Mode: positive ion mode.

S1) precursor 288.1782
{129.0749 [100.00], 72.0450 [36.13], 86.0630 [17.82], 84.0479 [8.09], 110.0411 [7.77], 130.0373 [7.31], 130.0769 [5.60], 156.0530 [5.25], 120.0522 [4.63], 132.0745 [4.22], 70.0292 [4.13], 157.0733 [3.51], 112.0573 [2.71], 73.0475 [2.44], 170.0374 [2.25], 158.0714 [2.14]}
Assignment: Probably not a sample metabolite as such: magnesium adduct ion, MgC13H28O5+. Elutes at 2.3 min.

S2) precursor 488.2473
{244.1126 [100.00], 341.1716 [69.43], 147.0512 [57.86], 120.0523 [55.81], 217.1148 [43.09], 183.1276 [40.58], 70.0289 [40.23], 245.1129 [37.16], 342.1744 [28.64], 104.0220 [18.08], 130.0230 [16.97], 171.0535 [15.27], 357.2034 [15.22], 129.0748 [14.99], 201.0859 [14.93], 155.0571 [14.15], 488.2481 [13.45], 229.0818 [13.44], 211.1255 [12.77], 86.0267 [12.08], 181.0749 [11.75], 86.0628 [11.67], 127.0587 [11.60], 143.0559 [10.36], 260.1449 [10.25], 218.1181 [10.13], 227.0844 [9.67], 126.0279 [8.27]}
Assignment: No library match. No confident formula. Fragments with one fitting formula: 70.0289 C3H4NO+. Elutes at 2.3 min.

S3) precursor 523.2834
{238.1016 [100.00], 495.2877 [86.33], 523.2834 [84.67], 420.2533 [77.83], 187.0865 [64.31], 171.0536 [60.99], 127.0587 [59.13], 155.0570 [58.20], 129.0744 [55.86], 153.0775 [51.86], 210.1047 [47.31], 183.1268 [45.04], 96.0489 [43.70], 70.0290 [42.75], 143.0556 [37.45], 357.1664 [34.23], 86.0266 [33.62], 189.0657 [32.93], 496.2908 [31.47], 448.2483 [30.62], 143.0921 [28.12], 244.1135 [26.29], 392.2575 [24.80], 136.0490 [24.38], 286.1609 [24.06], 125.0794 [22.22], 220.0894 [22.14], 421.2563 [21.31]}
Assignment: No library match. No confident formula. Precursor loses CO to 495.2877. Fragments with one fitting formula: 153.0775 C6H9N4O+, 70.0290 C3H4NO+. Elutes at 2.3 min.

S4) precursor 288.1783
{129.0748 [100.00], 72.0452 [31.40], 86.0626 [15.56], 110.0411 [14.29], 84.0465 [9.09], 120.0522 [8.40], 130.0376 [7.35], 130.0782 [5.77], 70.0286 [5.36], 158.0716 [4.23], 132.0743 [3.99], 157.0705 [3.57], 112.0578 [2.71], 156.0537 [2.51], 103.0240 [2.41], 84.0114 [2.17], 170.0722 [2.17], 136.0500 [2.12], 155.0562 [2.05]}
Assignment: Probably not a sample metabolite as such: magnesium adduct ion, MgC13H28O5+. Elutes at 2.3 min.

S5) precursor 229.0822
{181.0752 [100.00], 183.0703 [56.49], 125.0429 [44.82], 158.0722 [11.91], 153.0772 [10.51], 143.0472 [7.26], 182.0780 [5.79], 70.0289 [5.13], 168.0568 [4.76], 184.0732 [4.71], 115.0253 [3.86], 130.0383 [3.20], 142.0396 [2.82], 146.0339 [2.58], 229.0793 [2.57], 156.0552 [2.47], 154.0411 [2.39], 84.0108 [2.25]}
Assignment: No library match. No confident formula. Fragments with one fitting formula: 153.0772 C6H9N4O+, 70.0289 C3H4NO+. Elutes at 2.3 min.

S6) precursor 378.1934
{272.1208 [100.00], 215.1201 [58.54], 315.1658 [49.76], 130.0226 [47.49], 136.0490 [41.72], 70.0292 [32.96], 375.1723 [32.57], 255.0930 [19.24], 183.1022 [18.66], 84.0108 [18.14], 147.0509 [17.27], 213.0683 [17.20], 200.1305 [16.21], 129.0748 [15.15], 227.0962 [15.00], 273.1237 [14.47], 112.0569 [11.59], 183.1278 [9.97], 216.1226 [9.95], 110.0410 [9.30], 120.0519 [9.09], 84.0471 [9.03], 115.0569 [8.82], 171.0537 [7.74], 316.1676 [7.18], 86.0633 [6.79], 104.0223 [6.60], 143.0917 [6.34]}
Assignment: Probably not a sample metabolite as such: magnesium adduct ion, MgC11H31N4O7Na+. A better scan would help confirm this. Elutes at 2.4 min.

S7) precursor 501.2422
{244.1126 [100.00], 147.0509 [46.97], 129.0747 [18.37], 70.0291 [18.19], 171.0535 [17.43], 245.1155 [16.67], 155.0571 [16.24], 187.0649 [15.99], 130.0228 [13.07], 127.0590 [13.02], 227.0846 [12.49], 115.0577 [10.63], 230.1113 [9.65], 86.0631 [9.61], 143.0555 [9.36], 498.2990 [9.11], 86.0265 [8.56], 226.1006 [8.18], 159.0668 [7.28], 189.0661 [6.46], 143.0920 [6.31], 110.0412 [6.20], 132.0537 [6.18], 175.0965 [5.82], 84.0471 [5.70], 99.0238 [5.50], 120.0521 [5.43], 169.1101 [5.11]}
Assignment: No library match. No confident formula. Fragments with one fitting formula: 159.0668 C8H7N4+, 70.0291 C3H4NO+. Elutes at 2.5 min.

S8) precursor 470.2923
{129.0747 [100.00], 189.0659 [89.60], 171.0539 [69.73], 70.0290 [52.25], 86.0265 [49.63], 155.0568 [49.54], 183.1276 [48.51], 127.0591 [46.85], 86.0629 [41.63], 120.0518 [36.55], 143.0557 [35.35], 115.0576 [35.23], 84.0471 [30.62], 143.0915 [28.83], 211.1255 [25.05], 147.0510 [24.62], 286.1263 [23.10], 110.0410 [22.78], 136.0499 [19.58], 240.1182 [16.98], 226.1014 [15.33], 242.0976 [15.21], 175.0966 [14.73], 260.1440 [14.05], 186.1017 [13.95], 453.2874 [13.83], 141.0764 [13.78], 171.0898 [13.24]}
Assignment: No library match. No confident formula. Fragments with one fitting formula: 70.0290 C3H4NO+. Elutes at 2.5 min.

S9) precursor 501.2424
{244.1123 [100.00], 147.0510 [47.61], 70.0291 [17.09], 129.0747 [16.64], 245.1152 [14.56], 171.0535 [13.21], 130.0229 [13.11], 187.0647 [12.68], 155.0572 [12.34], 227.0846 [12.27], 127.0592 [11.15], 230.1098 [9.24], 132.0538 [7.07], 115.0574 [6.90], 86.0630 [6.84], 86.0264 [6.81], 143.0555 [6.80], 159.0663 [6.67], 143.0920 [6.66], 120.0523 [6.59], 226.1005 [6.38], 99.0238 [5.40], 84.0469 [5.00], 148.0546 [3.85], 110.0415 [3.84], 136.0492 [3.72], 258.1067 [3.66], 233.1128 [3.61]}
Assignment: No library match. No confident formula. Fragments with one fitting formula: 159.0663 C8H7N4+, 70.0291 C3H4NO+. Elutes at 2.5 min.

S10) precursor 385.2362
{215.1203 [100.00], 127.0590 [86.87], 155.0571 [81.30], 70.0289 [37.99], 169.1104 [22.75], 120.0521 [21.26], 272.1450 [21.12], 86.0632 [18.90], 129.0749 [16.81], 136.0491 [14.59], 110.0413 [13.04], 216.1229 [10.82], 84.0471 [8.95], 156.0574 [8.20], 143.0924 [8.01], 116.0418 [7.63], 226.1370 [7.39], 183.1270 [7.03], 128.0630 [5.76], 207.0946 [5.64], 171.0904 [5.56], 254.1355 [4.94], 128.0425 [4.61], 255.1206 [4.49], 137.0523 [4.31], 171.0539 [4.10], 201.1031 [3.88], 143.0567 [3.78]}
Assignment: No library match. No confident formula. Fragments with one fitting formula: 143.0924 C5H11N4O+, 70.0289 C3H4NO+. Elutes at 2.6 min.

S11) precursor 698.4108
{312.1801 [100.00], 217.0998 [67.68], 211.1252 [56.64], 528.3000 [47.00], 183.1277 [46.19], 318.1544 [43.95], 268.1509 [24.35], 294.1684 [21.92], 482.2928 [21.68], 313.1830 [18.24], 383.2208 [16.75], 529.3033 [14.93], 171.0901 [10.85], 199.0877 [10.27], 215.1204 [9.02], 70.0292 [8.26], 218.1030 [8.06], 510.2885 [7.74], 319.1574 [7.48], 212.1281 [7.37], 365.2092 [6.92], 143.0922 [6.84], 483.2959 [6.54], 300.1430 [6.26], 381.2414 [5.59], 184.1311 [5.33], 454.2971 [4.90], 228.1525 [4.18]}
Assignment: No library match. No confident formula. Fragments with one fitting formula: 143.0922 C5H11N4O+, 70.0292 C3H4NO+. Elutes at 2.7 min.

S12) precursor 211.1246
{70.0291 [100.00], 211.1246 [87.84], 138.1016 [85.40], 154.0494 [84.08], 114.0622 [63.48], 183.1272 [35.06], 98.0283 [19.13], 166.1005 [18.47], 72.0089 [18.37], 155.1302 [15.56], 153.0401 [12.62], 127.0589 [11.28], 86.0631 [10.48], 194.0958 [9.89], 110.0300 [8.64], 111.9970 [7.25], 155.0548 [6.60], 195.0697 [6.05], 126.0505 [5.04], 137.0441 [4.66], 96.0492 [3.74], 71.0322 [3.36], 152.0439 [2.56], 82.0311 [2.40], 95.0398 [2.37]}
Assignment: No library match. No confident formula. Elutes at 2.7 min.

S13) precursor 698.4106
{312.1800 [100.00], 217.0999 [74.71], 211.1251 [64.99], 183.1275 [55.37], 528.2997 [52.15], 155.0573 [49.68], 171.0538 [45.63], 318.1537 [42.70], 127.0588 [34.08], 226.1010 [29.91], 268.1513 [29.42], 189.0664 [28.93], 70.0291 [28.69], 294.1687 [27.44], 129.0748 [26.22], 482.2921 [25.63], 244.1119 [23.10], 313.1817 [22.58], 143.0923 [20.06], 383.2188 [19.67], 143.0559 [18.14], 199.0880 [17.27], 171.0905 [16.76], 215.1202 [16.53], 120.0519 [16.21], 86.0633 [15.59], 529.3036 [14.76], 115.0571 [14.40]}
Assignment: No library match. No confident formula. Fragments with one fitting formula: 143.0923 C5H11N4O+, 70.0291 C3H4NO+. Elutes at 2.7 min.

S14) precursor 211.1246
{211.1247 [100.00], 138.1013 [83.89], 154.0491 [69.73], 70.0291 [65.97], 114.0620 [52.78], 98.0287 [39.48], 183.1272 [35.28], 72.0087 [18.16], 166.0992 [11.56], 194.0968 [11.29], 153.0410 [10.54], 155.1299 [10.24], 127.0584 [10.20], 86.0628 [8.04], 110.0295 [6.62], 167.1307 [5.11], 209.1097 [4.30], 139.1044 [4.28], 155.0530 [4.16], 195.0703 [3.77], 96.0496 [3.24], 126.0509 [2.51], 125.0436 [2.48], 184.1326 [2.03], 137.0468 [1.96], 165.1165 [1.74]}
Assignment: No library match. No confident formula. Precursor loses NH3 to 194.0968. Elutes at 2.7 min.

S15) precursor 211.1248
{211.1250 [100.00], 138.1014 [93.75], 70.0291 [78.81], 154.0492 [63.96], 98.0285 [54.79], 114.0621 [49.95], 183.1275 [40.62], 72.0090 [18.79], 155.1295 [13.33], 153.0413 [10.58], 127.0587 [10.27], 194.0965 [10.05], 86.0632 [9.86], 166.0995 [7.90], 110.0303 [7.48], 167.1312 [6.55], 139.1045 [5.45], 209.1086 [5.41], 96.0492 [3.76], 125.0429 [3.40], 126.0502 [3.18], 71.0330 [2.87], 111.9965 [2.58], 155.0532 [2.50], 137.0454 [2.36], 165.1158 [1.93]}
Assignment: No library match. No confident formula. Elutes at 2.7 min.

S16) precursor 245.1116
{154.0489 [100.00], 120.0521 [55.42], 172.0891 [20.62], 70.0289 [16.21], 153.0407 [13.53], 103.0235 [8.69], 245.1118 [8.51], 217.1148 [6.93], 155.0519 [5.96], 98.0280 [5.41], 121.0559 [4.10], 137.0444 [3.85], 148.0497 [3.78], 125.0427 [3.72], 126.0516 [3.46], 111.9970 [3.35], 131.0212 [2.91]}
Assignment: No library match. No confident formula. Precursor loses C3H9NO2 to 154.0489. Fragments with one fitting formula: 70.0289 C3H4NO+. Elutes at 2.8 min.

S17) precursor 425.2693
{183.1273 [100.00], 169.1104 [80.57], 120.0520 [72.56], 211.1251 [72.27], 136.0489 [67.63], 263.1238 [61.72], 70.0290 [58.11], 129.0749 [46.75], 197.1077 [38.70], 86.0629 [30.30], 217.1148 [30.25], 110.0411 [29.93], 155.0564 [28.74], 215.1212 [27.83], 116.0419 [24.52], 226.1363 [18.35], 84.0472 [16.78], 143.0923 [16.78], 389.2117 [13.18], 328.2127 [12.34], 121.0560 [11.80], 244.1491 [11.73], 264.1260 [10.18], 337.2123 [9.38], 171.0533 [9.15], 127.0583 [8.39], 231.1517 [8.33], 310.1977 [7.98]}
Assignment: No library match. No confident formula. Fragments with one fitting formula: 143.0923 C5H11N4O+, 70.0290 C3H4NO+. Elutes at 2.9 min.

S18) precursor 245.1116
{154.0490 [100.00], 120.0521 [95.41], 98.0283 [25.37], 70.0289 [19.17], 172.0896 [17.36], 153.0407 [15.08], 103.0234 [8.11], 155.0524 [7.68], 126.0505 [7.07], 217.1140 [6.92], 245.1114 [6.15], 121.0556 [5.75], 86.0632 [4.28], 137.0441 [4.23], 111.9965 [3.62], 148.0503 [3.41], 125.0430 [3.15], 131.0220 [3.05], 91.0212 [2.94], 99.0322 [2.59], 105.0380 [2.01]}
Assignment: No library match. No confident formula. Precursor loses C3H9NO2 to 154.0490. Fragments with one fitting formula: 70.0289 C3H4NO+. Elutes at 3.0 min.

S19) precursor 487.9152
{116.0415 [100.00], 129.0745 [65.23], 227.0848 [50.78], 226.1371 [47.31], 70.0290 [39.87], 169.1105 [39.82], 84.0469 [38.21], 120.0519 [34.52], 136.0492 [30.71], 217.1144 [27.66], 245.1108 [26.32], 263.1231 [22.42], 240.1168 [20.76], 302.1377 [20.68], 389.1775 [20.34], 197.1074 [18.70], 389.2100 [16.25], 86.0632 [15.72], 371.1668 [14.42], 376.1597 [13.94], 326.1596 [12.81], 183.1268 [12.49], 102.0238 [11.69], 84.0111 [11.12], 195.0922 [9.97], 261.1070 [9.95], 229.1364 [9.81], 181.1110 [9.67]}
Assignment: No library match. No confident formula. Fragments with one fitting formula: 70.0290 C3H4NO+. Elutes at 3.0 min.

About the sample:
Organism or sample type: Bacillus sp.
Acquired on: impact HD
Medium: TSB
Setting: human skin isolate
Extract: SPE HLB, 100% MeOH elution
Material: culture extract of skin isolate
Project: Human Skin Microbiome Isolates
